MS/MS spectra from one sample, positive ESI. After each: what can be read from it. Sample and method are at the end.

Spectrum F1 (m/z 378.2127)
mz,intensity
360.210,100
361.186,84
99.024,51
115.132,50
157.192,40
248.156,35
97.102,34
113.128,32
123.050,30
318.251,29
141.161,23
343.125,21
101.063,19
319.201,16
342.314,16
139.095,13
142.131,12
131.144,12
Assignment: Ion formula probably C17H32NO8+. This scan alone may not settle the call. RT 8.8 min.

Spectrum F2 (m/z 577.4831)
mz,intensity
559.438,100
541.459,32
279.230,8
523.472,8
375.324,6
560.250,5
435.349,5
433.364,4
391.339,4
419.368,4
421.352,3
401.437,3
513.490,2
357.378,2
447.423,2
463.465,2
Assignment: The ion is C36H65O5+. This scan alone may not settle the call. RT 8.8 min.

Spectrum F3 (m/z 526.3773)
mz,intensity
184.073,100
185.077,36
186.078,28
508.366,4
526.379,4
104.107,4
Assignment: The ion is C26H55NO7P+. Class: Glycerophospholipids. The selected precursor is its M+2 isotope peak. (p = 0.96). RT 8.8 min.

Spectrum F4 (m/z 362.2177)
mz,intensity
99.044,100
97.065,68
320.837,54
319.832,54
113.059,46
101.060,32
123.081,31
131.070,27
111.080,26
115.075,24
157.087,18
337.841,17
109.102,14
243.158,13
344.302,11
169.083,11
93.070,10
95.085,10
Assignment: C17H32NO7+; most likely C17H28O7 as [M+NH4]+. No structure assigned. This scan alone may not settle the call. (p = 0.75). RT 8.9 min.
Peak assignments: 93.070 C7H9+ | 95.085 C7H11+ | 97.065 C6H9O+ | 99.044 C5H7O2+ | 101.060 C5H9O2+ | 109.102 C8H13+ | 111.080 C7H11O+ | 113.059 C6H9O2+ | 115.075 C6H11O2+ | 123.081 C8H11O+ | 131.070 C6H11O3+ | 157.087 C8H13O3+ | 243.158 C13H23O4+

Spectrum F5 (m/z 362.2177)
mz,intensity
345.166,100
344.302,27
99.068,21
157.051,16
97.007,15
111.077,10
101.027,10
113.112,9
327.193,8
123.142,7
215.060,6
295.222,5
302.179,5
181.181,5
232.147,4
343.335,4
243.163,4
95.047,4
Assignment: The ion is C17H32NO7+. This scan alone may not settle the call. RT 8.9 min.

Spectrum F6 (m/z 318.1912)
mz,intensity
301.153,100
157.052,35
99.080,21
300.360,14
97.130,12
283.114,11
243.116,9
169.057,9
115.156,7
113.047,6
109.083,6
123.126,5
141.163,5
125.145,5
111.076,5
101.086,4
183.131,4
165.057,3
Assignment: The ion is C15H28NO6+. This scan alone may not settle the call. RT 8.9 min.

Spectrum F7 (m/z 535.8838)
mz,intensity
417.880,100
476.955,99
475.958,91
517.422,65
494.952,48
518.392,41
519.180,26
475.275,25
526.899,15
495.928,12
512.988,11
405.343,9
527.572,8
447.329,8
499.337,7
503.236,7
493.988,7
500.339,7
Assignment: Reads as inorganic or metal-containing ion. This scan alone may not settle the call. (p = 0.78). RT 8.9 min.

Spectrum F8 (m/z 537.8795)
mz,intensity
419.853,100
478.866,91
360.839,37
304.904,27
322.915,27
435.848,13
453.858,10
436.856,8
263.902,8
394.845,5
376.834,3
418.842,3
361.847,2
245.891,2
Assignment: Reads as inorganic or metal-containing ion. (p = 0.80). RT 8.9 min.

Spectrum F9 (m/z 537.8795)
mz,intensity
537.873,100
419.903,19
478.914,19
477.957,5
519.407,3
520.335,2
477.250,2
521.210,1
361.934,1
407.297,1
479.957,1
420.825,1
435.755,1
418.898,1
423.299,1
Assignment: Reads as inorganic or metal-containing ion. (p = 0.65). RT 8.9 min.

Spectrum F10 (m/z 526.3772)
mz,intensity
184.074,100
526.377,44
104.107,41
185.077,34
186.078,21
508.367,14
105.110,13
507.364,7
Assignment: The ion is C26H55NO7P+. Class: Glycerophospholipids. The selected precursor is its M+2 isotope peak. (p = 0.97). RT 9.1 min.

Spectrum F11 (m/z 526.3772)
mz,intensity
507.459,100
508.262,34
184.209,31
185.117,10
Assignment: The ion is C26H55NO7P+. The selected precursor is its M+2 isotope peak. RT 9.1 min.

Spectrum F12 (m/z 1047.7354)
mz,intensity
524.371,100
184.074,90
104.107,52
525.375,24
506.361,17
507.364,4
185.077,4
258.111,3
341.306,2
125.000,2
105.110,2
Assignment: The ion is C52H109N2O14P2+. Class: Glycerophospholipids. (p = 0.99). RT 9.1 min.
Peak assignments: 104.107 C5H14NO+ | 184.074 C5H15NO4P+

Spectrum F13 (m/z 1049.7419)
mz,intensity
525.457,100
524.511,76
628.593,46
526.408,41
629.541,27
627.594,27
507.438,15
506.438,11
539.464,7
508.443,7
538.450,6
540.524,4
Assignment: The ion is C52H109N2O14P2+. The selected precursor is its M+2 isotope peak. RT 9.2 min.

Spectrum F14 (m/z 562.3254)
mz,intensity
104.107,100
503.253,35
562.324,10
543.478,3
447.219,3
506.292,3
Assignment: A weak lead: LPC 18:0, C26H54NO7P, [M+K]+. (p = 0.69). RT 9.2 min.
Peak assignments: 104.107 C5H14NO+ | 503.253 C23H45KO7P+ (loss of C3H9N) | 562.324 C26H54KNO7P+ (precursor)

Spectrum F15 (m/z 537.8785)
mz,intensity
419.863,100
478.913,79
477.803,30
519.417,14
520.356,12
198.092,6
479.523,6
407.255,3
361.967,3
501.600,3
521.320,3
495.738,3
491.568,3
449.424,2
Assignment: Reads as inorganic or metal-containing ion. This scan alone may not settle the call. (p = 0.77). RT 9.2 min.

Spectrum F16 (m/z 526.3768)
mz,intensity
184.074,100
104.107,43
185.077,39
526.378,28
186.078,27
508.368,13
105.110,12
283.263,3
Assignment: The ion is C26H55NO7P+. Class: Glycerophospholipids. The selected precursor is its M+2 isotope peak. (p = 0.95). RT 9.3 min.

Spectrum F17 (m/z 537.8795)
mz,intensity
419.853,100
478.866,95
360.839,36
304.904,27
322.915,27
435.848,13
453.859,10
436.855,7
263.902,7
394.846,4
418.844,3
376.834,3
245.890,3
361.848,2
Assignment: Reads as inorganic or metal-containing ion. (p = 0.80). RT 9.4 min.

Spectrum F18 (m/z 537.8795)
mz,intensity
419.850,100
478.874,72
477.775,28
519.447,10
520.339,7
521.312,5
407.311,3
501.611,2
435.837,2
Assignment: Reads as inorganic or metal-containing ion. This scan alone may not settle the call. (p = 0.78). RT 9.4 min.

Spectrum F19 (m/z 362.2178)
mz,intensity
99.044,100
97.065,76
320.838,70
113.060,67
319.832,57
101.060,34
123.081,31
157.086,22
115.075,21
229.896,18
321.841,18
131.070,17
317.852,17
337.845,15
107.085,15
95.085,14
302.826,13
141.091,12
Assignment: C17H32NO7+; most likely C17H28O7 as [M+NH4]+. No structure assigned. This scan alone may not settle the call. (p = 0.74). RT 9.4 min.
Peak assignments: 95.085 C7H11+ | 97.065 C6H9O+ | 99.044 C5H7O2+ | 101.060 C5H9O2+ | 107.085 C8H11+ | 113.060 C6H9O2+ | 115.075 C6H11O2+ | 123.081 C8H11O+ | 131.070 C6H11O3+ | 141.091 C8H13O2+ | 157.086 C8H13O3+

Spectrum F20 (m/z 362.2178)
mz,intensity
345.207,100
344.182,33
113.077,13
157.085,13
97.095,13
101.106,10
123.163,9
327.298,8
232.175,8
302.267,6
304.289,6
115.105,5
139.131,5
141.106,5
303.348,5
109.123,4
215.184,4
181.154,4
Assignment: Ion formula probably C17H32NO7+. This scan alone may not settle the call. RT 9.4 min.

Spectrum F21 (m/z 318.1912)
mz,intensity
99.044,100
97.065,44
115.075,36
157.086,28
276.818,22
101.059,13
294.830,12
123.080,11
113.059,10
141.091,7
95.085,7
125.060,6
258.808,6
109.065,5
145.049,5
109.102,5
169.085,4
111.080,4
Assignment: C15H28NO6+; most likely C15H24O6 as [M+NH4]+. No structure assigned. (p = 0.86). RT 9.4 min.
Candidates for C15H24O6 [M+NH4]+, with the chance of each: CC=COC1C(C2COC(C)(C)O2)OC2OC(C)(C)OC21 (11%) | other (89%)
Peak assignments: 95.085 C7H11+ | 97.065 C6H9O+ | 99.044 C5H7O2+ | 101.059 C5H9O2+ | 109.065 C7H9O+ | 109.102 C8H13+ | 111.080 C7H11O+ | 113.059 C6H9O2+ | 115.075 C6H11O2+ | 123.080 C8H11O+ | 125.060 C7H9O2+ | 141.091 C8H13O2+ | 145.049 C6H9O4+ | 157.086 C8H13O3+

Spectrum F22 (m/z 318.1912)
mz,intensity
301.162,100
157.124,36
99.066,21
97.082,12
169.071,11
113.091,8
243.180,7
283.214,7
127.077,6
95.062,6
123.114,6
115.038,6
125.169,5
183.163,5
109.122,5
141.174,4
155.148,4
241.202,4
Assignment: Ion formula probably C15H28NO6+. This scan alone may not settle the call. RT 9.4 min.

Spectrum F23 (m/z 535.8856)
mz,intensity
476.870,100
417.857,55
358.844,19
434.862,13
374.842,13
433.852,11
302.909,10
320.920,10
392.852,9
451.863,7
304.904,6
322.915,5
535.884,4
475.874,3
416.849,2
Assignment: Reads as inorganic or metal-containing ion. (p = 0.80). RT 9.5 min.

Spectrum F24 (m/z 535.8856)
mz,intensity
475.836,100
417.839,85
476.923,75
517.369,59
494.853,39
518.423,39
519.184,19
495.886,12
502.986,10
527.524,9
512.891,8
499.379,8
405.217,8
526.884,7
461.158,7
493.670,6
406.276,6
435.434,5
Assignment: Reads as inorganic or metal-containing ion. This scan alone may not settle the call. (p = 0.78). RT 9.5 min.

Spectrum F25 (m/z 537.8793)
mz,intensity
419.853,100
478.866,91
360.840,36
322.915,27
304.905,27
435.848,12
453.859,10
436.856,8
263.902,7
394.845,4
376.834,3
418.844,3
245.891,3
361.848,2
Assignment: Reads as inorganic or metal-containing ion. (p = 0.80). RT 9.5 min.

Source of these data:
Sample origin: Homo sapiens
Mass spectrometer: LTQ Velos ETD
Clinical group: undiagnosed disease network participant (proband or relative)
Material: blood plasma
Method: LC-MS/MS lipidomics positive mode
Dataset: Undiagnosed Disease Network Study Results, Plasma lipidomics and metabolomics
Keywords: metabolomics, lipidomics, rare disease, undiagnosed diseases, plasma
